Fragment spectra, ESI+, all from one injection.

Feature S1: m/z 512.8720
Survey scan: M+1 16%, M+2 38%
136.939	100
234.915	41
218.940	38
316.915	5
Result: Reads as inorganic or metal-containing ion. A better scan would help confirm this. Retention 288 s.

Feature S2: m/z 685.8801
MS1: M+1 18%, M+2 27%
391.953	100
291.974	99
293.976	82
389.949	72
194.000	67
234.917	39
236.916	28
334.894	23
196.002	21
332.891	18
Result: Reads as inorganic or metal-containing ion. Retention 290 s.

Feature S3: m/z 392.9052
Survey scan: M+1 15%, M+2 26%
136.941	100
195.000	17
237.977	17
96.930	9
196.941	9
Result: Reads as inorganic or metal-containing ion. Retention 287 s.

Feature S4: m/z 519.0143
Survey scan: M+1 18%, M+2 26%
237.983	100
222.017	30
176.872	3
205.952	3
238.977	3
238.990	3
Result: Reads as inorganic or metal-containing ion. Retention 285 s.

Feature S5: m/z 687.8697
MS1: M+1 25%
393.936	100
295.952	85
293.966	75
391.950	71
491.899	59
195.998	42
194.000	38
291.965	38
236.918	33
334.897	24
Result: Reads as inorganic or metal-containing ion. Retention 290 s.

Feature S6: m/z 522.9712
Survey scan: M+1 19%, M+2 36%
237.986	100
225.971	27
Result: Reads as inorganic or metal-containing ion. Retention 285 s.

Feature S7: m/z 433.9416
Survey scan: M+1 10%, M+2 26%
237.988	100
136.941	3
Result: Reads as inorganic or metal-containing ion. A better scan would help confirm this. Retention 286 s.

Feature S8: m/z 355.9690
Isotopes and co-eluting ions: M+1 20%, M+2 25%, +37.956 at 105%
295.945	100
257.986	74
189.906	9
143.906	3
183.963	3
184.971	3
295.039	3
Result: Reads as inorganic or metal-containing ion. Retention 291 s.

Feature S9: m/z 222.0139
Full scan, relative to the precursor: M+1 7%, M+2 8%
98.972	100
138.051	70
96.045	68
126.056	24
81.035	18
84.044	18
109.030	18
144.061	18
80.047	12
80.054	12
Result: No formula scored well. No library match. Retention 282 s.

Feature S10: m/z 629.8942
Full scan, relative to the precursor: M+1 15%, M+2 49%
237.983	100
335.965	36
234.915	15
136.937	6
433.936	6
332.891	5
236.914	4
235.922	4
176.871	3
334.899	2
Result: Reads as inorganic or metal-containing ion. Retention 286 s.

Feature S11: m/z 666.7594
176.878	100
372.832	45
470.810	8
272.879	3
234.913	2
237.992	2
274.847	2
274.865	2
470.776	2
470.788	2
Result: Reads as inorganic or metal-containing ion. Retention 287 s.

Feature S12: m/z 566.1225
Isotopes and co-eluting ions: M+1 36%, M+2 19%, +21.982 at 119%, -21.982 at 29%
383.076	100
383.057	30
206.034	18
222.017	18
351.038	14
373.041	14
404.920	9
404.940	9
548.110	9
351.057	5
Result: Candidate ion formulas, none certain: C21H23F3N3O12+ 0.21. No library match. Retention 282 s.

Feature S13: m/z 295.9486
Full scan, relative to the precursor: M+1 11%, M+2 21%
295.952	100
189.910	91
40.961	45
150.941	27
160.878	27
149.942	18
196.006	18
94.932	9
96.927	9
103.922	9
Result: Reads as inorganic or metal-containing ion. Retention 292 s.

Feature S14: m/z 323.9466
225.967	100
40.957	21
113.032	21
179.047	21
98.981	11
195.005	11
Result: Reads as inorganic or metal-containing ion. Retention 286 s.

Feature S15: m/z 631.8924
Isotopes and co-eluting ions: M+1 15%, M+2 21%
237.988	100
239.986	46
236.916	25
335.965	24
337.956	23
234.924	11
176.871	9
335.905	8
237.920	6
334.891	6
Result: Reads as inorganic or metal-containing ion. Retention 287 s.

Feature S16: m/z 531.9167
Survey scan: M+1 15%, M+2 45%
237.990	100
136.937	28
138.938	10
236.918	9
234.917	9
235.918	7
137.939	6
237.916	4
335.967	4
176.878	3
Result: Reads as inorganic or metal-containing ion. Retention 287 s.

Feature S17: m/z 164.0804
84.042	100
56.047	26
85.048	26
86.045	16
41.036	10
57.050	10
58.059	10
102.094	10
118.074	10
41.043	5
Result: No formula scored well. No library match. The spectrum may be mixed. Retention 283 s.

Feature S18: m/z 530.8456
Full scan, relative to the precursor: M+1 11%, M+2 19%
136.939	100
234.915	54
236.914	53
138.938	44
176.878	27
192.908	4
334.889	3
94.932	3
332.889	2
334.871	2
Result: Reads as inorganic or metal-containing ion. Retention 286 s.

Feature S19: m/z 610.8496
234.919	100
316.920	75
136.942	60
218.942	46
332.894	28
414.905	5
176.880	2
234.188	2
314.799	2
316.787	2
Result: Reads as inorganic or metal-containing ion. Retention 287 s.

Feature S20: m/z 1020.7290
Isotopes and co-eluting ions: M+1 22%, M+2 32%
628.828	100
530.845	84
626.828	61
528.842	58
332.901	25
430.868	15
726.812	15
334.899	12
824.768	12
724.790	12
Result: Reads as salt cluster ion (C11H6O20F15P2Na6K2+). A better scan would help confirm this. Retention 289 s.

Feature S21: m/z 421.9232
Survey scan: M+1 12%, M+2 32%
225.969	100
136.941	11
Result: Reads as inorganic or metal-containing ion. A better scan would help confirm this. Retention 287 s.

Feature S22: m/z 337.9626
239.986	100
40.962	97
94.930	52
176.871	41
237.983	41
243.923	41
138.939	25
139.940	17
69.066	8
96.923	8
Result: Reads as inorganic or metal-containing ion. Retention 286 s.

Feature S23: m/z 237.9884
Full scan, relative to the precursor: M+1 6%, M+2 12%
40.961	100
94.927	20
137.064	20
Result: Reads as inorganic or metal-containing ion. Retention 286 s.

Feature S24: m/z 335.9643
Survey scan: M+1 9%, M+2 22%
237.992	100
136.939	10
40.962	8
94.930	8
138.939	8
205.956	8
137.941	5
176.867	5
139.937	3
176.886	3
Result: Reads as inorganic or metal-containing ion. Retention 285 s.

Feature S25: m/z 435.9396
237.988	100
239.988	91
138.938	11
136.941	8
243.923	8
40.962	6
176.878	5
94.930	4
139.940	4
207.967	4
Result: Reads as inorganic or metal-containing ion. Retention 287 s.

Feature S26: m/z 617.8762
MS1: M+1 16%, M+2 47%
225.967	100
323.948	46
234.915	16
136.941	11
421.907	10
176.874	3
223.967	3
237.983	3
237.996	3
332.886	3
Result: Reads as inorganic or metal-containing ion. A better scan would help confirm this. Retention 287 s.

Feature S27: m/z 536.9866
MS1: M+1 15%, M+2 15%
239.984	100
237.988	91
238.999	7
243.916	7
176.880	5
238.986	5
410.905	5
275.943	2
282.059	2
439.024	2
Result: Reads as inorganic or metal-containing ion. Retention 285 s.

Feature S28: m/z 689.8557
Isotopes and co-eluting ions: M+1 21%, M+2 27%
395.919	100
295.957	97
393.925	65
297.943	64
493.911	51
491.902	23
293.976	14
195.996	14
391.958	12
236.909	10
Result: Reads as inorganic or metal-containing ion. Retention 291 s.

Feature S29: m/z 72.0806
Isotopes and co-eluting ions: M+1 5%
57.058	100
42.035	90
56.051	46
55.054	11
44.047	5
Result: Mass differences fit NH3 to 55.054. C4H10N+; most likely C4H9N as [M+H]+. No structure assigned. Retention 292 s.

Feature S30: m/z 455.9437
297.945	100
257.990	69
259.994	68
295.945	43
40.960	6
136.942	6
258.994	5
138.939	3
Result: Reads as inorganic or metal-containing ion. A better scan would help confirm this. Retention 292 s.

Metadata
Species: Homo sapiens
MS platform: ABI Sciex 6600 TripleTOF
Material: Cultured cells
Genotype: wild type
Strain: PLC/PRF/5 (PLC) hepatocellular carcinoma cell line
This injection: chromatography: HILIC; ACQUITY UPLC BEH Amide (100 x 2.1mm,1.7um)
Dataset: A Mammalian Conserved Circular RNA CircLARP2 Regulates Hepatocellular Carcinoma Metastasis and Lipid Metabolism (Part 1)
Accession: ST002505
